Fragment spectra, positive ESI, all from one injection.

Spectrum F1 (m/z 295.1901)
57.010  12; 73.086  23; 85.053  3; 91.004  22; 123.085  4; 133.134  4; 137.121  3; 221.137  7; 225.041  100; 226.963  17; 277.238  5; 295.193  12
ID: Reads as siloxane background ion. A better scan would help confirm this. Confidence 0.93. RT = 597 s

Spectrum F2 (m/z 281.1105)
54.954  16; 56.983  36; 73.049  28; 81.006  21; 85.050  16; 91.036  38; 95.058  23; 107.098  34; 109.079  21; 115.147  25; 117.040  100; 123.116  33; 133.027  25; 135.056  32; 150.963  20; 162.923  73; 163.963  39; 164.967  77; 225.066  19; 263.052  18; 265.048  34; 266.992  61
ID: Formula: undetermined. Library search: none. RT = 596 s

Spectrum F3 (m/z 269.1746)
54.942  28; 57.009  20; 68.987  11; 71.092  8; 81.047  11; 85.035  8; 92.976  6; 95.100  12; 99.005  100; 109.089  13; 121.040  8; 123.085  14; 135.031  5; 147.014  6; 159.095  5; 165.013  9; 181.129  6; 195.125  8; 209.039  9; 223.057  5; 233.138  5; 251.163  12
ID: Best ion formula, uncertain: C15H25O4+. Much of the strong signal is not assigned to this ion. RT = 597 s

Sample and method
Organism or sample type: Homo sapiens
MS platform: Orbitrap Eclipse
Material: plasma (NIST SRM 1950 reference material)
Method: MS/MS in quadrupole linear ion trap
Dataset: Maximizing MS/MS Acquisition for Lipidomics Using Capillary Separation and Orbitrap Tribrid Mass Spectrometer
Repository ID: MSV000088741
